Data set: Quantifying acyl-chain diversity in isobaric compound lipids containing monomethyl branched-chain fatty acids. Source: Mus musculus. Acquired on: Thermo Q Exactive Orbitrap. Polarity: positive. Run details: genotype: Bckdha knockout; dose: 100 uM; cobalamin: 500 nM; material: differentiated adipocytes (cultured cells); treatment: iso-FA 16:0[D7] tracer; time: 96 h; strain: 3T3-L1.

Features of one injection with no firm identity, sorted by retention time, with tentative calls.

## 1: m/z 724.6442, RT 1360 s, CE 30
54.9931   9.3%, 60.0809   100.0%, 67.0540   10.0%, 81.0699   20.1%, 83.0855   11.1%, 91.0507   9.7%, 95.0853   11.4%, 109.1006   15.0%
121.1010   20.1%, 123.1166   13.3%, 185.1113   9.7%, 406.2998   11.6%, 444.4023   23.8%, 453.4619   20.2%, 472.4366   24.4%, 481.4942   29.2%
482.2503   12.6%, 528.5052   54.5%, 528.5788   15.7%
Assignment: Tentative composition C44H86NO6+.
Fragment ions: 67.0540 C5H7+ | 81.0699 C6H9+ | 83.0855 C6H11+ | 95.0853 C7H11+ | 109.1006 C8H13+ | 121.1010 C9H13+ | 123.1166 C9H15+ | 444.4023 C26H54NO4+

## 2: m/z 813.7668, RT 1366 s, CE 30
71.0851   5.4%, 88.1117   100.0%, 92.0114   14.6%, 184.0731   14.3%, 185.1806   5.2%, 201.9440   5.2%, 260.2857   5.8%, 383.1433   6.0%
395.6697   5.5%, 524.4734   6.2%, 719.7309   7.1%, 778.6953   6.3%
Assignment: Small ions: 88.1117 C5H14N+, 71.0851 C5H11+.

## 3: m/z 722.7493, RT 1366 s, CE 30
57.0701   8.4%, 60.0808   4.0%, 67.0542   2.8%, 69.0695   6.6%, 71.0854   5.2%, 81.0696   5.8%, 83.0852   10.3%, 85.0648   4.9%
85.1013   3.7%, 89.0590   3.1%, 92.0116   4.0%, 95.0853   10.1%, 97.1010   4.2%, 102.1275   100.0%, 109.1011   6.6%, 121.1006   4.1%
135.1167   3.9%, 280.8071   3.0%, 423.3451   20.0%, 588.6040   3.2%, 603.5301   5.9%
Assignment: Small ions: 109.1011 C8H13+, 102.1275 C6H16N+, 95.0853 C7H11+, 83.0852 C6H11+, 81.0696 C6H9+, 71.0854 C5H11+, 69.0695 C5H9+, 57.0701 C4H9+. Candidate ion formulas, none certain: C46H96N3O2+, score 0.22. The spectrum may be mixed.

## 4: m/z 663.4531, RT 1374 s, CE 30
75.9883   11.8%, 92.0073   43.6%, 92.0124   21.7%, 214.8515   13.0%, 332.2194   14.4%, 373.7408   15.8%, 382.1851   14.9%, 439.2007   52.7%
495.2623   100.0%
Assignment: Ion formula C42H64O4P+; adduct and structure open. A better scan would help confirm this.

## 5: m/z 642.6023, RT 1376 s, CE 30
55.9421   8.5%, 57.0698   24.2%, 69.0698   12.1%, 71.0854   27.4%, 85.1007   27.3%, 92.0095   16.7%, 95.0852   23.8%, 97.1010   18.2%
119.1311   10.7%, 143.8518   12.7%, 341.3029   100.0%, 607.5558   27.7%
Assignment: Ion formula C39H80NO5+; adduct and structure open.

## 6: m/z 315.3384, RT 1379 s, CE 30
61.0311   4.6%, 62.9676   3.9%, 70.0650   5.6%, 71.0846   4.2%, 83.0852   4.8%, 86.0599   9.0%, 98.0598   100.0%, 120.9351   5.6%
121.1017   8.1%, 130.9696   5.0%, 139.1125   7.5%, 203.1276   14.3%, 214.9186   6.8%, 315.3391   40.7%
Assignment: Small ions: 98.0598 C5H8NO+, 86.0599 C4H8NO+, 70.0650 C4H8N+.

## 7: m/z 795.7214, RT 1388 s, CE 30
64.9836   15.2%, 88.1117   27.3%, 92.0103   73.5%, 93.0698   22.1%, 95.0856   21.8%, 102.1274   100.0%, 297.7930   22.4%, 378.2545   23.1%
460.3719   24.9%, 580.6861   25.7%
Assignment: Small ions: 102.1274 C6H16N+, 95.0856 C7H11+, 93.0698 C7H9+, 88.1117 C5H14N+.

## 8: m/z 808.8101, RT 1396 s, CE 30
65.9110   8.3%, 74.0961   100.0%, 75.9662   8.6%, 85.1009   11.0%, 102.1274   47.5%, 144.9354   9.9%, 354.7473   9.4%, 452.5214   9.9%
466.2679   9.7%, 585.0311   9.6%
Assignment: Tentative composition C52H106NO4+.
Fragment ions: 85.1009 C6H13+

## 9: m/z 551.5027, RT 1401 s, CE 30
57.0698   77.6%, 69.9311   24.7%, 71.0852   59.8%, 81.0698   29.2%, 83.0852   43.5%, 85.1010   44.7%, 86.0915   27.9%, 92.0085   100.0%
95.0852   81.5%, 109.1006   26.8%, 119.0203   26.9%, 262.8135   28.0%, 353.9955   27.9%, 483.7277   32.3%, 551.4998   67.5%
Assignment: Ion formula C35H67O4+; adduct and structure open. Likely class: Glycerolipids.
Fragment ions: 57.0698 C4H9+ | 71.0852 C5H11+ | 81.0698 C6H9+ | 83.0852 C6H11+ | 85.1010 C6H13+ | 95.0852 C7H11+ | 109.1006 C8H13+ | 551.4998 C35H67O4+ precursor

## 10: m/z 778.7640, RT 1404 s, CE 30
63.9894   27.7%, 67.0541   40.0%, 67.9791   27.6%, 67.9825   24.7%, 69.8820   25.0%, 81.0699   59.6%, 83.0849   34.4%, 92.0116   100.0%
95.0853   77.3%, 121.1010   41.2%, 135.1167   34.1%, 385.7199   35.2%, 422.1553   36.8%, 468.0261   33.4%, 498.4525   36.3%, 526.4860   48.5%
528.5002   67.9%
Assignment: Tentative composition C50H100NO4+. The spectrum may be mixed.

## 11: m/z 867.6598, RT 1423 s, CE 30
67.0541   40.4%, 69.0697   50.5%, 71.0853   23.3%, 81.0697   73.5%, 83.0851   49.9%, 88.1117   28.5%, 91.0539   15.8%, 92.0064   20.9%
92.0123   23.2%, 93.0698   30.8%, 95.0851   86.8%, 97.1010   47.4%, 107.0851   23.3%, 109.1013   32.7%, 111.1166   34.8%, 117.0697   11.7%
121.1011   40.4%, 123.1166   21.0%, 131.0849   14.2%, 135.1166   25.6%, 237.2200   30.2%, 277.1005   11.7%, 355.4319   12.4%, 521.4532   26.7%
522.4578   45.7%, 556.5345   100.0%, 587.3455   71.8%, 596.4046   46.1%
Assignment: Small ions: 135.1166 C10H15+, 131.0849 C10H11+, 123.1166 C9H15+, 121.1011 C9H13+, 117.0697 C9H9+, 111.1166 C8H15+, 109.1013 C8H13+, 107.0851 C8H11+, 97.1010 C7H13+, 95.0851 C7H11+, 93.0698 C7H9+, 91.0539 C7H7+, 88.1117 C5H14N+, 83.0851 C6H11+, 81.0697 C6H9+, 71.0853 C5H11+, 69.0697 C5H9+, 67.0541 C5H7+.

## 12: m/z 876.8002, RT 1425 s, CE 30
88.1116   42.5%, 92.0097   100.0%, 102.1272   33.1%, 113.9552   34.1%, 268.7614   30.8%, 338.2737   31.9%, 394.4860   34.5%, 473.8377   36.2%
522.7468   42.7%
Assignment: Tentative composition C55H106NO6+.

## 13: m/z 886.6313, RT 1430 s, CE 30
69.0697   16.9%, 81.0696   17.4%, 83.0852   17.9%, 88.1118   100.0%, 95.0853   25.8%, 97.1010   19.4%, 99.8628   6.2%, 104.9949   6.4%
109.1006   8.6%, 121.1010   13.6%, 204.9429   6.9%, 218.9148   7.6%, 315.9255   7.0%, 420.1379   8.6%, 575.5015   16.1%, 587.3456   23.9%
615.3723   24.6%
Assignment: Small ions: 121.1010 C9H13+, 109.1006 C8H13+, 97.1010 C7H13+, 95.0853 C7H11+, 88.1118 C5H14N+, 83.0852 C6H11+, 81.0696 C6H9+, 69.0697 C5H9+.

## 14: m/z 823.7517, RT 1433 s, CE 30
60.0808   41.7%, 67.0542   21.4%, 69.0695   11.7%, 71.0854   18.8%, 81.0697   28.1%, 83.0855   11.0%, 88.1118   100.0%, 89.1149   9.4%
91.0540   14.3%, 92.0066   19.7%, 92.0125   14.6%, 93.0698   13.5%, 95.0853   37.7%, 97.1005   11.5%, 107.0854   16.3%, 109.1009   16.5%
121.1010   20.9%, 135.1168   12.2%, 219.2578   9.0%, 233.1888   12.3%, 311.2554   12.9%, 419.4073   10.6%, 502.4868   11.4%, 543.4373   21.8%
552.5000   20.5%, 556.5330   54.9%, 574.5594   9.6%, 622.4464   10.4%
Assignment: Small ions: 135.1168 C10H15+, 121.1010 C9H13+, 109.1009 C8H13+, 107.0854 C8H11+, 97.1005 C7H13+, 95.0853 C7H11+, 93.0698 C7H9+, 91.0540 C7H7+, 88.1118 C5H14N+, 83.0855 C6H11+, 81.0697 C6H9+, 71.0854 C5H11+, 69.0695 C5H9+, 67.0542 C5H7+, 60.0808 C3H10N+.

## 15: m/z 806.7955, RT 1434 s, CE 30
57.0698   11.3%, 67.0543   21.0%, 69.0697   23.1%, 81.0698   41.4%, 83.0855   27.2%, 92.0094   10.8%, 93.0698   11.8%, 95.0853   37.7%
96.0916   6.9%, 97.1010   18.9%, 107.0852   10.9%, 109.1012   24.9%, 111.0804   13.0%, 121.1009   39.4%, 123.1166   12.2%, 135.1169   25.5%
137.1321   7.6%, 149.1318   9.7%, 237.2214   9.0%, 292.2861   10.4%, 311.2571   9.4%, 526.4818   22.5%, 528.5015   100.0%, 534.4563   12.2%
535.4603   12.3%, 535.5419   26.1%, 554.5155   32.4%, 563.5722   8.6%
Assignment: Small ions: 149.1318 C11H17+, 137.1321 C10H17+, 135.1169 C10H15+, 123.1166 C9H15+, 121.1009 C9H13+, 111.0804 C7H11O+, 109.1012 C8H13+, 107.0852 C8H11+, 97.1010 C7H13+, 95.0853 C7H11+, 93.0698 C7H9+, 83.0855 C6H11+, 81.0698 C6H9+, 69.0697 C5H9+, 67.0543 C5H7+, 57.0698 C4H9+.

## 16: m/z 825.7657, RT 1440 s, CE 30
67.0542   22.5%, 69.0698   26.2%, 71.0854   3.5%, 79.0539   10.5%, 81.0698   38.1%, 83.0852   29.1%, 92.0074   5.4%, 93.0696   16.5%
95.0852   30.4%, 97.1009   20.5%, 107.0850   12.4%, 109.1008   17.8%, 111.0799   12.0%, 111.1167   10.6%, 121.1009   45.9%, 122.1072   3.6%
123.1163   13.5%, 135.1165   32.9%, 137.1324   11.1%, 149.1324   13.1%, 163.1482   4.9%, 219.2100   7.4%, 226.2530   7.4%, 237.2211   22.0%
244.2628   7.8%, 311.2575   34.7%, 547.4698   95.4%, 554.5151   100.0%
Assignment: Small ions: 149.1324 C11H17+, 137.1324 C10H17+, 135.1165 C10H15+, 123.1163 C9H15+, 121.1009 C9H13+, 111.1167 C8H15+, 111.0799 C7H11O+, 109.1008 C8H13+, 107.0850 C8H11+, 97.1009 C7H13+, 95.0852 C7H11+, 93.0696 C7H9+, 83.0852 C6H11+, 81.0698 C6H9+, 79.0539 C6H7+, 69.0698 C5H9+, 67.0542 C5H7+.

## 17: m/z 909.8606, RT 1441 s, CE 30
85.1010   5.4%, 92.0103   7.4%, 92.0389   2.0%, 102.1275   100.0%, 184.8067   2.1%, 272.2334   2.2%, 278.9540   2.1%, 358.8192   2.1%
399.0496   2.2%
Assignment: Small ions: 102.1275 C6H16N+, 85.1010 C6H13+.

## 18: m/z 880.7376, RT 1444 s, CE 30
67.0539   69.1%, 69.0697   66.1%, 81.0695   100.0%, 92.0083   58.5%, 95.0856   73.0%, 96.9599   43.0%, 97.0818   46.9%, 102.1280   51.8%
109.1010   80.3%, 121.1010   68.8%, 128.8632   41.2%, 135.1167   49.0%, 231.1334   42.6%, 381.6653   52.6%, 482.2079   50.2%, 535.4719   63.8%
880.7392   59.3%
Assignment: Tentative composition C56H98NO6+.
Fragment ions: 67.0539 C5H7+ | 69.0697 C5H9+ | 81.0695 C6H9+ | 95.0856 C7H11+ | 109.1010 C8H13+ | 121.1010 C9H13+ | 135.1167 C10H15+ | 535.4719 C34H63O4+ | 880.7392 C56H98NO6+ precursor

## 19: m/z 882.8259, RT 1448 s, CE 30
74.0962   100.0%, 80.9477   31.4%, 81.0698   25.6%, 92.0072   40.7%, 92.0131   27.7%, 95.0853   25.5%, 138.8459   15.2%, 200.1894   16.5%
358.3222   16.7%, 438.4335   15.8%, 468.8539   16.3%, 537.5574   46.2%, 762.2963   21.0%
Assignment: Small ions: 95.0853 C7H11+, 81.0698 C6H9+, 74.0962 C4H12N+.
